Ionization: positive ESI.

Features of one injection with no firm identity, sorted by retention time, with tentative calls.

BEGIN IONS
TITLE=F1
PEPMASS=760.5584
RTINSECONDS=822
575.5058 100 C37H67O4+
576.5120 37
184.0752 19
140.0665 11
577.5180 9
185.0792 8
239.2371 8 C16H31O+
95.0891 7
81.0725 7
93.0727 7
END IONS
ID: Best ion formula, uncertain: C41H79NO9P+. A better scan would help confirm this.

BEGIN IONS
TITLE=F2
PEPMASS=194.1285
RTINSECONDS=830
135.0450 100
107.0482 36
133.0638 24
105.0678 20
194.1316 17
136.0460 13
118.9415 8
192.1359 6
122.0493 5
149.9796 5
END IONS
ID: Best ion formula, uncertain: C10H16N3O+. The call may need more than this one scan. Much of the strong signal is not assigned to this ion.

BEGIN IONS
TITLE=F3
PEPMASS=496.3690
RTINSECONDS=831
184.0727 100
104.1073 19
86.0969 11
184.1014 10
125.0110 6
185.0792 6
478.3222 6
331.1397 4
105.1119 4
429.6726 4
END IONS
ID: Small ions: 104.1073 C5H14NO+, 86.0969 C5H12N+. Formula: undetermined. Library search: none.

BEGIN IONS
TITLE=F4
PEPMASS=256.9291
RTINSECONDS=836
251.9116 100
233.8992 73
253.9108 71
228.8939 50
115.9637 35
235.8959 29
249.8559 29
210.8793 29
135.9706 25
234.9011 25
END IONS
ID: Best ion formula, uncertain: C4H9Cl3O4P+. A better scan would help confirm this. Much of the strong signal is not assigned to this ion.

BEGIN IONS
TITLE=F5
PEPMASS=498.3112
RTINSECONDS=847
313.2733 100
313.2944 14 C17H37N4O+
314.2782 11
313.3372 6
95.0843 4 C7H11+
393.2379 4
323.8148 4
456.8389 4
286.8250 4
314.2619 4
END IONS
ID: Best ion formula, uncertain: C22H40N7O6+. The call may need more than this one scan.
Possible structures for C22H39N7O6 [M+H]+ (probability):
CC(C)CC(NC(=O)C(CCCNC(=N)N)NC(=O)C1CCC(=O)N1)C(=O)NC(C(=O)O)C(C)C (in silico) 0.08
CCC(C)C(NC(=O)C(CCCNC(=N)N)NC(=O)C1CCC(=O)N1)C(=O)NC(C(=O)O)C(C)C (in silico) 0.03
none of these 0.89

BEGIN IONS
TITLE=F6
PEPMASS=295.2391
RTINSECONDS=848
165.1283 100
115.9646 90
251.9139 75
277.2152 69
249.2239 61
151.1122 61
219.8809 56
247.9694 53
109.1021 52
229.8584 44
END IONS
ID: Small ions: 109.1021 C8H13+. Formula: undetermined. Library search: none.

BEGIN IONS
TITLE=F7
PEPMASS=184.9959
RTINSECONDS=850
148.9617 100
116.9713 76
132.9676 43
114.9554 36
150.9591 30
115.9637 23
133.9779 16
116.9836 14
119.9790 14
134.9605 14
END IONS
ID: Reads as inorganic or metal-containing ion. A better scan would help confirm this.

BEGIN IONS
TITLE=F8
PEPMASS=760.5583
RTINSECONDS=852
575.5065 100 C37H67O4+
576.5091 53
184.0716 27 C5H15NO4P+
350.2695 15 C21H36NO3+
577.5069 15
576.5355 14 C37H70NO3+
575.5487 14 C35H76O3P+
577.5334 7 C34H74O4P+
137.1322 7 C10H17+
758.5846 6
END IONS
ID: Likely the lipid PS O-35:2 (C41H78NO9P, [M+H]+).

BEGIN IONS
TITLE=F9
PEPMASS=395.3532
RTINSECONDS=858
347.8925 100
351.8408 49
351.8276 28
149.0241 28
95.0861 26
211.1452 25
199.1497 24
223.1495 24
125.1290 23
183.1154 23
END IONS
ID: Small ions: 95.0861 C7H11+. Formula: undetermined. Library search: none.

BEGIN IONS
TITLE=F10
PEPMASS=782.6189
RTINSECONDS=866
184.0732 100 C5H15NO4P+
599.5115 18
599.4848 8
207.9975 8
185.0774 7
350.2687 6 C21H36NO3+
599.5810 4 C41H75O2+
263.2361 4
600.4901 4
104.1083 3
END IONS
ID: Best ion formula, uncertain: C45H85NO7P+. A better scan would help confirm this.

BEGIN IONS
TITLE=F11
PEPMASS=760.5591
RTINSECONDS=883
575.5070 100 C37H67O4+
184.0729 35 C5H15NO4P+
576.5059 34
573.4800 9
239.2352 8 C16H31O+
577.5043 8
350.2697 7 C21H36NO3+
758.5753 7
313.2776 6
263.2330 5
END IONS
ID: Likely the lipid PS O-35:2 (C41H78NO9P, [M+H]+).

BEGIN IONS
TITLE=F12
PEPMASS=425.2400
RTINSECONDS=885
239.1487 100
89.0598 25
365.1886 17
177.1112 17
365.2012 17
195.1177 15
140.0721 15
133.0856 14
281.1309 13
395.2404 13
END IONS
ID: Small ions: 89.0598 C4H9O2+. Formula: undetermined. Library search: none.

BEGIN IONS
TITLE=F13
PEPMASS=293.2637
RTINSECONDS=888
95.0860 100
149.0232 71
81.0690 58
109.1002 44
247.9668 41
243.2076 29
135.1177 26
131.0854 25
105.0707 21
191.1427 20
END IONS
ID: Formula: undetermined. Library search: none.

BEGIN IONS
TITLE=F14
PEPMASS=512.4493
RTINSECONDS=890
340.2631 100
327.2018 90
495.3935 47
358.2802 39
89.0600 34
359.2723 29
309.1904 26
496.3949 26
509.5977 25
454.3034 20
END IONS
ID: Best ion formula, uncertain: C34H58NO2+. A better scan would help confirm this. Much of the strong signal is not assigned to this ion.

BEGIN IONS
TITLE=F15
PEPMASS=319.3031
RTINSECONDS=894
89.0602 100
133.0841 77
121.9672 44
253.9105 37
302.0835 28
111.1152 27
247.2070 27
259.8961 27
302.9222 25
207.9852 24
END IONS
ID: Small ions: 111.1152 C8H15+, 89.0602 C4H9O2+. Formula: undetermined. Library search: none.

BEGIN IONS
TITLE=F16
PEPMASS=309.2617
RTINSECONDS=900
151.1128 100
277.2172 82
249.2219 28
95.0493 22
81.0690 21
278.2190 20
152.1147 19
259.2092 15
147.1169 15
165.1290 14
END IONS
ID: Formula: undetermined. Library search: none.

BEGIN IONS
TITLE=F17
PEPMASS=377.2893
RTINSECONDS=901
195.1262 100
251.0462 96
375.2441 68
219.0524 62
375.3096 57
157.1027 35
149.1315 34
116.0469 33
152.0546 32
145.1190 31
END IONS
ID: Formula: undetermined. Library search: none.

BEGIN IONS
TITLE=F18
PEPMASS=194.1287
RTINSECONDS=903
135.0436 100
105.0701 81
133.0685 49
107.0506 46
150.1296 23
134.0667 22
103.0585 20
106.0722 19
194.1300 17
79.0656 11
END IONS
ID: Best ion formula, uncertain: C10H16N3O+. The call may need more than this one scan.

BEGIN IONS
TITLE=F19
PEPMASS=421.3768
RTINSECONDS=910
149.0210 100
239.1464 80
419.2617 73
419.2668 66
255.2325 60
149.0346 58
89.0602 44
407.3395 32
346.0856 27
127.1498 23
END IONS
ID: Small ions: 127.1498 C9H19+, 89.0602 C4H9O2+. Formula: undetermined. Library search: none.

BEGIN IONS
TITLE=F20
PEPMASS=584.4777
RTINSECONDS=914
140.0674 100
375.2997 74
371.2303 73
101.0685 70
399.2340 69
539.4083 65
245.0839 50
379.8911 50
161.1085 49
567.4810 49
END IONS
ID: Best ion formula, uncertain: C30H66NO9+. The call may need more than this one scan.

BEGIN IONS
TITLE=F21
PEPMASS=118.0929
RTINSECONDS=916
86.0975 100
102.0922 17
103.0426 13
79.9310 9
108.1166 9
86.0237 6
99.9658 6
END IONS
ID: Formula: undetermined. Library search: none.

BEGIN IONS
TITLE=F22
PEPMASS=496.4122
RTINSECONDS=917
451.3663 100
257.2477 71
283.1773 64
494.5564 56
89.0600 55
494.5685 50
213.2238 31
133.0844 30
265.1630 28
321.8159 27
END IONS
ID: Small ions: 89.0600 C4H9O2+. Formula: undetermined. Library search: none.

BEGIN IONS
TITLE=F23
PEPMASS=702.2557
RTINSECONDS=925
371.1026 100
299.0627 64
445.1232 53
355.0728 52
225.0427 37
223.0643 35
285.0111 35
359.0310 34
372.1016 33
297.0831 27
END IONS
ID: Reads as siloxane background ion.

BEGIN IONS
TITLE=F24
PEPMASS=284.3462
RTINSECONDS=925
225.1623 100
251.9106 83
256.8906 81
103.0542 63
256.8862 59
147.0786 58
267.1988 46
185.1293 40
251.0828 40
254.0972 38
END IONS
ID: Formula: undetermined. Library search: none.

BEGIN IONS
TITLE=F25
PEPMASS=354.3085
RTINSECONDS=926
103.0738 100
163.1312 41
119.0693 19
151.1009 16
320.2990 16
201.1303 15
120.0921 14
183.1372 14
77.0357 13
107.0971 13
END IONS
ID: Small ions: 119.0693 C5H11O3+. Formula: undetermined. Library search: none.

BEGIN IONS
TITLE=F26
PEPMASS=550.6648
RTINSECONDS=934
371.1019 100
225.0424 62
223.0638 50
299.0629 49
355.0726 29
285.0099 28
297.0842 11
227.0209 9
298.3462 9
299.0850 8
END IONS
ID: Reads as siloxane background ion.

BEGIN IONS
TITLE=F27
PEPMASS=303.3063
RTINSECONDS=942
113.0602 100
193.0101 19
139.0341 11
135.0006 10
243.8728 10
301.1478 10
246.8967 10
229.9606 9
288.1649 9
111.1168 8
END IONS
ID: Small ions: 111.1168 C8H15+. Formula: undetermined. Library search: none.

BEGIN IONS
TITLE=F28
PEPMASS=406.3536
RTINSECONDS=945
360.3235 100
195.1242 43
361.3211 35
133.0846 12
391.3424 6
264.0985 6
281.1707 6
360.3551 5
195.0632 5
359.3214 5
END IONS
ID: Formula candidates: C22H48NO5+ 0.22. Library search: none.

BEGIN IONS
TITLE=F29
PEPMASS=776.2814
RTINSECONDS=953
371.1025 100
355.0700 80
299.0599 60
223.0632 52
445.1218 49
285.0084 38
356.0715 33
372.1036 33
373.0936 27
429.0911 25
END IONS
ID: Reads as siloxane background ion.

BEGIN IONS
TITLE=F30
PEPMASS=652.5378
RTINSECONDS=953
309.2794 100 C20H37O2+
310.2864 14
635.4769 11
636.4724 6
282.2766 4
635.5602 3
89.0592 3
264.2633 3
441.3611 2
END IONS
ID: Best ion formula, uncertain: C35H74NO9+.

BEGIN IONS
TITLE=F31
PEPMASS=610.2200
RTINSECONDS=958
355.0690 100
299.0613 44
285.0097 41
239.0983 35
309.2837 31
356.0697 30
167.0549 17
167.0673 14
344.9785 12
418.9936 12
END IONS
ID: Reads as siloxane background ion.

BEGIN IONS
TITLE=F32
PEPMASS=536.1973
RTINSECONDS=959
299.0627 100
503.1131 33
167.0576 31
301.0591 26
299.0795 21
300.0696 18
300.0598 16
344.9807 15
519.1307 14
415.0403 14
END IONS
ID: Reads as siloxane background ion.

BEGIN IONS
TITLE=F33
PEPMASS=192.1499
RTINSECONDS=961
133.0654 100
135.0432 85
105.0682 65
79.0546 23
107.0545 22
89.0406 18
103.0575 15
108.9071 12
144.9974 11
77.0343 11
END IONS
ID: Formula: undetermined. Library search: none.

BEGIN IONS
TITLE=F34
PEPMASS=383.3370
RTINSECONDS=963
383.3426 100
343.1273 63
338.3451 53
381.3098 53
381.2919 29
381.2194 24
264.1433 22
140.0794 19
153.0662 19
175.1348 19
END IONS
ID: Formula: undetermined. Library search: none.
